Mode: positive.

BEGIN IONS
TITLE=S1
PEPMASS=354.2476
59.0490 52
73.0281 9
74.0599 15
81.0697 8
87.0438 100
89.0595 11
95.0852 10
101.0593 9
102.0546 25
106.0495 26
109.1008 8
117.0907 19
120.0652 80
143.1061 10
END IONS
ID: Assigned ions: 117.0907 C6H13O2+, 87.0438 C4H7O2+, 59.0490 C3H7O+. Ion formula probably C16H36NO7+. RT 26.0 min.

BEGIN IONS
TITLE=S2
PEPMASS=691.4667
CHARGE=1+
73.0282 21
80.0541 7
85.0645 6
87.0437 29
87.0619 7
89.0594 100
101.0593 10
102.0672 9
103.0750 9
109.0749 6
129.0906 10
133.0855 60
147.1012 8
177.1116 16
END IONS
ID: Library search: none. No formula scored well. Low-mass fragments fit 89.0594 C4H9O2+, 87.0437 C4H7O2+, 73.0282 C3H5O2+. Possible markers: 89.0594 (polyethylene glycol unit). RT 26.0 min.

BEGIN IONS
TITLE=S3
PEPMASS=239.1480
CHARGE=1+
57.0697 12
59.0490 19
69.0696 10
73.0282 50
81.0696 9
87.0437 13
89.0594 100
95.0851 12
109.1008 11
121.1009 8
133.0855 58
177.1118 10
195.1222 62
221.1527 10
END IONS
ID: Fragment formulas: 195.1222 C8H19O5+, 95.0851 C7H11+, 89.0594 C4H9O2+, 87.0437 C4H7O2+, 73.0282 C3H5O2+, 59.0490 C3H7O+. Tentatively pentaethylene glycol, OCCOCCOCCOCCOCCO or a related isomer (C10H22O6, [M+H]+). RT 26.0 min.
Structure candidates for C10H22O6 [M+H]+, most likely first: 42% pentaethylene glycol, OCCOCCOCCOCCOCCO; 58% not listed

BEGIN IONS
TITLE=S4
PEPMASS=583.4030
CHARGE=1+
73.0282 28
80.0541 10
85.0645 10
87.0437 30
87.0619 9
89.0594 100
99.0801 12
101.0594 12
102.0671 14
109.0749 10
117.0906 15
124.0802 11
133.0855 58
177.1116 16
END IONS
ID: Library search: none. Candidate ion formulas, none certain: C29H59O11+ (81% of fragment height). Top candidate: [M+H]+ of C29H58O11. If C29H59O11+: assigned ions: 89.0594 C4H9O2+, 87.0437 C4H7O2+, 73.0282 C3H5O2+. RT 26.0 min.

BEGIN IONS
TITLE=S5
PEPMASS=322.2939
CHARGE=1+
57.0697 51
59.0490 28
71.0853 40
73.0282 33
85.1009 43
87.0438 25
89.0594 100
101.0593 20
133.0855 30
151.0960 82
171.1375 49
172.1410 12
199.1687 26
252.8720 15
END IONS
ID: Fragments: 151.0960 C6H15O4+, 57.0697 C4H9+. Tentatively 2-[2-(2-undecoxyethoxy)ethoxy]ethanol, CCCCCCCCCCCOCCOCCOCCO or a related isomer (C17H36O4, [M+NH4]+). Class: Organooxygen compounds. RT 26.1 min.

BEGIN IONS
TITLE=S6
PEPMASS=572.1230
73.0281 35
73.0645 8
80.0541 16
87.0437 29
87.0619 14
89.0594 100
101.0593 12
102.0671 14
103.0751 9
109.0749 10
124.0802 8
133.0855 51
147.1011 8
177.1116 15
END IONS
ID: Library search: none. Candidate ion formulas, none certain: C23H26NO16+ (76% of fragment height). If C23H26NO16+: assigned ions: 89.0594 C4H9O2+, 73.0281 C3H5O2+. RT 26.1 min.

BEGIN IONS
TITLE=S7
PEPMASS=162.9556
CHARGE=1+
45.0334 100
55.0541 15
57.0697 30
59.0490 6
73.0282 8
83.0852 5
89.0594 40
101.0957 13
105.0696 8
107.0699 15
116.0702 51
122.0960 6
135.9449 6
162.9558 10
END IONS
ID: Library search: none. No formula scored well. RT 26.2 min.

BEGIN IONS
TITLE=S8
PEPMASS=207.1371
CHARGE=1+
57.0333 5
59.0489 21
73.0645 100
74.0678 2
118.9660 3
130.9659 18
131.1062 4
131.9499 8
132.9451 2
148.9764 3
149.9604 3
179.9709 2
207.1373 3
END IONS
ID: Fragment formulas: 73.0645 C4H9O+, 59.0489 C3H7O+, 57.0333 C3H5O+. Ion formula probably C13H19O2+. RT 26.0 min.

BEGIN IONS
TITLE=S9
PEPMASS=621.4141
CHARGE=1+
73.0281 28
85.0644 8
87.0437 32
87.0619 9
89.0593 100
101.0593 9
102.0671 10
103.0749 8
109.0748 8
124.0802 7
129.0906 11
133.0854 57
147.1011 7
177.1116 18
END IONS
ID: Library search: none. No formula scored well. Low-mass fragments fit 89.0593 C4H9O2+, 87.0437 C4H7O2+, 73.0281 C3H5O2+. Possible markers: 89.0593 (polyethylene glycol unit). RT 26.0 min.

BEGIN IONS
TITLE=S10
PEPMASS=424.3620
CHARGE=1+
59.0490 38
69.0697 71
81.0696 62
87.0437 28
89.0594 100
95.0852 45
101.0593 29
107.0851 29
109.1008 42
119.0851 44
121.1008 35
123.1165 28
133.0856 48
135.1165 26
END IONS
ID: Peaks explained: 119.0851 C9H11+, 95.0852 C7H11+, 81.0696 C6H9+, 69.0697 C5H9+. Likely Laureth-5, CCCCCCCCCCCCOCCOCCOCCOCCOCCO or a close isomer (C22H46O6, [M+NH4]+). RT 26.1 min.
Structure candidates for C22H46O6 [M+NH4]+, most likely first: 26% Laureth-5, CCCCCCCCCCCCOCCOCCOCCOCCOCCO; 3% CCCCCCC(C)CCCCOCCOCCOCCOCCOCCO; 3% CCCCCCCCC(C)CCOCCOCCOCCOCCOCCO; 68% not listed

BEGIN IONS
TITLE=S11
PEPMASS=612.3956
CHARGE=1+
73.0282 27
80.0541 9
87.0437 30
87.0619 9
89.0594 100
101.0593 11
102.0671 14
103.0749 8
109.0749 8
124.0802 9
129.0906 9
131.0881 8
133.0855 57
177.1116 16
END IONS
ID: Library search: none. No formula scored well. Low-mass fragments fit 89.0594 C4H9O2+, 87.0437 C4H7O2+, 73.0282 C3H5O2+. Possible markers: 89.0594 (polyethylene glycol unit). RT 26.0 min.

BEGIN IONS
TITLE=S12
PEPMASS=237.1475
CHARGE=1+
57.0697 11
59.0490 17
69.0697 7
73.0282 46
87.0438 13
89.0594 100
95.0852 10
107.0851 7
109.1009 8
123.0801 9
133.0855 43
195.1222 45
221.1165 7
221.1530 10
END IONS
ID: Assigned ions: 87.0438 C4H7O2+, 73.0282 C3H5O2+, 59.0490 C3H7O+. Likely formula C14H20O3 ([M+H]+, ion C14H21O3+). RT 26.1 min.

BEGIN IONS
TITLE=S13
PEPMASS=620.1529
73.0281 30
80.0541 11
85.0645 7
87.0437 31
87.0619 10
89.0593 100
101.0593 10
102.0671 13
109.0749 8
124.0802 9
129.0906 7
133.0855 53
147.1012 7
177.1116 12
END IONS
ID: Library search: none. Candidate ion formulas, none certain: C35H26NO10+ (74% of fragment height). If C35H26NO10+: peaks explained: 87.0437 C4H7O2+, 73.0281 C3H5O2+. RT 26.1 min.

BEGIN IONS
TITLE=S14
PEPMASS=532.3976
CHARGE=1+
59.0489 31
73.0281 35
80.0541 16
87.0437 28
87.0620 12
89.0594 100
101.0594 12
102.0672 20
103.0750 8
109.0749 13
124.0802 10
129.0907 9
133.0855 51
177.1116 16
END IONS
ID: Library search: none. No formula scored well. Low-mass fragments fit 89.0594 C4H9O2+, 73.0281 C3H5O2+, 59.0489 C3H7O+. Possible markers: 89.0594 (polyethylene glycol unit). RT 26.0 min.

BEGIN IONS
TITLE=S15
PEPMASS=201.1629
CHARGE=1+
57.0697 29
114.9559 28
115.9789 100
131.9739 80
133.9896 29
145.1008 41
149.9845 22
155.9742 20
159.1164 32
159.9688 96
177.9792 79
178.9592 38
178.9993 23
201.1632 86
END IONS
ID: Ion formula probably C15H21+. Much of the strong signal is not assigned to this ion. RT 26.0 min.

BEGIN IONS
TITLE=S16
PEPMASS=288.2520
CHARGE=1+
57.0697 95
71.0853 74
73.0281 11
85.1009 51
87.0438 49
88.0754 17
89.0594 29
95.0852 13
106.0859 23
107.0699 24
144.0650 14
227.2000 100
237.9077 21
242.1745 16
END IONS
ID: Likely formula C16H33NO3 ([M+H]+, ion C16H34NO3+). RT 25.9 min.

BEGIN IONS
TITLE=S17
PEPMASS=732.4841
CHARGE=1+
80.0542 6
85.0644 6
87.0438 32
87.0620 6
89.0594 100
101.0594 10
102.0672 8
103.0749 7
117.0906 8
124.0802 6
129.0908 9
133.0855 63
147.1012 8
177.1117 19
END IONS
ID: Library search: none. Candidate ion formulas, none certain: C36H71NNaO12+ (79% of fragment height). Low-mass fragments fit 101.0594 C5H9O2+, 89.0594 C4H9O2+, 87.0438 C4H7O2+. Possible markers: 89.0594 (polyethylene glycol unit). RT 25.9 min.

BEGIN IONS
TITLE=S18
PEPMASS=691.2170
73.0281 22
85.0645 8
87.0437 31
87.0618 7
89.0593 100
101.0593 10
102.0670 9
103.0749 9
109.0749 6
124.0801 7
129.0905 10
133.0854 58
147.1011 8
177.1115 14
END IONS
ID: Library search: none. Candidate ion formulas, none certain: C28H39N2O18+ (80% of fragment height); C31H40NaO16+ (80% of fragment height). Low-mass fragments fit 89.0593 C4H9O2+, 87.0437 C4H7O2+, 73.0281 C3H5O2+. Possible markers: 89.0593 (polyethylene glycol unit). RT 26.0 min.

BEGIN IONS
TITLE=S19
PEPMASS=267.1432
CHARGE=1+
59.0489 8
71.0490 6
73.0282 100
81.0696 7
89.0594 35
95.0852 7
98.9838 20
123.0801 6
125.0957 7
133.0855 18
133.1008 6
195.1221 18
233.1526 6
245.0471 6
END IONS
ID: Peaks explained: 195.1221 C8H19O5+, 125.0957 C8H13O+, 89.0594 C4H9O2+, 81.0696 C6H9+, 73.0282 C3H5O2+, 59.0489 C3H7O+. Likely formula C11H22O7 ([M+H]+, ion C11H23O7+). RT 26.1 min.

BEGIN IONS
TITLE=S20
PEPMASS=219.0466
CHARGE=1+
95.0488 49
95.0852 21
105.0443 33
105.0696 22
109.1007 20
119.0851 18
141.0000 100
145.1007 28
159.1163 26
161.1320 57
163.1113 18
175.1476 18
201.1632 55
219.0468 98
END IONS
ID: Peaks explained: 141.0000 C6H5O2S+, 95.0488 C6H7O+. C12H10O2S, seen as [M+H]+; assigned to Diphenylsulfone, O=S(=O)(c1ccccc1)c1ccccc1. RT 26.2 min.

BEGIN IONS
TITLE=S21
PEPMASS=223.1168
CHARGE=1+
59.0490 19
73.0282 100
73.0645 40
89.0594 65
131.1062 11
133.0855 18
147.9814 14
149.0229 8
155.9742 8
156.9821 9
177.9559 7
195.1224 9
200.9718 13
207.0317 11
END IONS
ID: Main product ions: 195.1224 C8H19O5+, 131.1062 C7H15O2+, 89.0594 C4H9O2+, 73.0645 C4H9O+, 73.0282 C3H5O2+, 59.0490 C3H7O+. Tentatively 2-[2-[2-(2-hydroxyethoxy)ethoxy]ethoxy]ethyl formate, O=COCCOCCOCCOCCO (C9H18O6, [M+H]+). RT 26.2 min.
Structure candidates for C9H18O6 [M+H]+, most likely first: 50% 2-[2-[2-(2-hydroxyethoxy)ethoxy]ethoxy]ethyl formate, O=COCCOCCOCCOCCO; 50% not listed

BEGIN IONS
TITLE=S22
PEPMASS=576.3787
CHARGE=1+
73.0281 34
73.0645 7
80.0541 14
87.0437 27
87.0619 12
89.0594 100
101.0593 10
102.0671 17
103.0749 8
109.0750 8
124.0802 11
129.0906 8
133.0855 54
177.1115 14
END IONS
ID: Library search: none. No formula scored well. Low-mass fragments fit 89.0594 C4H9O2+, 87.0437 C4H7O2+, 73.0281 C3H5O2+. Possible markers: 89.0594 (polyethylene glycol unit). RT 26.1 min.

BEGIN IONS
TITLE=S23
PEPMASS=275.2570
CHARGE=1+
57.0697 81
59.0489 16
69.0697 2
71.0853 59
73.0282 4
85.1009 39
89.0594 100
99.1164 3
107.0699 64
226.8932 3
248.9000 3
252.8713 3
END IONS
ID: Likely 2-(2-dodecoxyethoxy)ethanol, CCCCCCCCCCCCOCCOCCO or a close isomer (C16H34O3, [M+H]+). Class: Organooxygen compounds. RT 26.1 min.
Structure candidates for C16H34O3 [M+H]+, most likely first: 77% 2-(2-dodecoxyethoxy)ethanol, CCCCCCCCCCCCOCCOCCO; 23% not listed

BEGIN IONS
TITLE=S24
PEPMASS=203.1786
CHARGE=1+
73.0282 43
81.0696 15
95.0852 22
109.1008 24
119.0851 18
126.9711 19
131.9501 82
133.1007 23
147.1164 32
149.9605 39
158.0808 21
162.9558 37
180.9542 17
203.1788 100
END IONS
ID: Peaks explained: 147.1164 C11H15+, 109.1008 C8H13+. Composition C15H23+; not identified further. Much of the strong signal is not assigned to this ion. RT 26.0 min.

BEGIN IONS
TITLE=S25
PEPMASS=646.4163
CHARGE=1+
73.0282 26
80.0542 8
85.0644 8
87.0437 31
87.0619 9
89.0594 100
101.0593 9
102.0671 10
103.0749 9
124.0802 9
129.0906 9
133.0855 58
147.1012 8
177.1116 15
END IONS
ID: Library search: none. No formula scored well. Low-mass fragments fit 89.0594 C4H9O2+, 87.0437 C4H7O2+, 73.0282 C3H5O2+. Possible markers: 89.0594 (polyethylene glycol unit). RT 26.2 min.

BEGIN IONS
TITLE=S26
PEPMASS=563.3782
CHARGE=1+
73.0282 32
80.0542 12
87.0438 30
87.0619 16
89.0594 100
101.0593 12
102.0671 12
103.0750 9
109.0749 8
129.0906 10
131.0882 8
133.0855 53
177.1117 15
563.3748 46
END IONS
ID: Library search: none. Candidate ion formulas, none certain: C30H51N4O6+ (76% of fragment height); C29H55O10+ (76% of fragment height). Low-mass fragments fit 89.0594 C4H9O2+, 87.0438 C4H7O2+, 73.0282 C3H5O2+. Possible markers: 89.0594 (polyethylene glycol unit). RT 26.2 min.

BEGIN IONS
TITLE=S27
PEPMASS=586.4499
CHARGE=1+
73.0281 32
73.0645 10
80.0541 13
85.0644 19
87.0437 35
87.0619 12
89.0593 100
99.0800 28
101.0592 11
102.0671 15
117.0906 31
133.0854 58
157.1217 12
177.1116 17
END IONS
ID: Fragments: 89.0593 C4H9O2+, 87.0437 C4H7O2+. Ion formula probably C29H64NO10+. RT 26.1 min.

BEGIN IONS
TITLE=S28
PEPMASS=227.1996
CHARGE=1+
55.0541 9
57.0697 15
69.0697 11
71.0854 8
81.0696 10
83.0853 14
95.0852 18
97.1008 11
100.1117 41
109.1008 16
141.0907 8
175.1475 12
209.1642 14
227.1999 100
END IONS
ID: Main product ions: 109.1008 C8H13+, 95.0852 C7H11+, 83.0853 C6H11+, 57.0697 C4H9+. Likely formula C14H26O2 ([M+H]+, ion C14H27O2+). RT 26.2 min.

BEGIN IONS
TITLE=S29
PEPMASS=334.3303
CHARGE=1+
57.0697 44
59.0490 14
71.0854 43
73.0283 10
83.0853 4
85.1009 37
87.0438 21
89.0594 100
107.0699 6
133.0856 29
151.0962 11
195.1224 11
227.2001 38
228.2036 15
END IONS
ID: Fragments: 71.0854 C5H11+, 57.0697 C4H9+. Likely formula C19H40O3 ([M+NH4]+, ion C19H44NO3+). RT 26.1 min.
Structure candidates for C19H40O3 [M+NH4]+, most likely first: 46% 2-(2-pentadecoxyethoxy)ethanol, CCCCCCCCCCCCCCCOCCOCCO; 54% not listed

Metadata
Organism: Archangium primigenium
Mass spectrometer: Orbitrap Fusion
This injection: method: Orbitrap Fusion
Dataset: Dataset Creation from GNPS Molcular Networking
Tags: Archangium
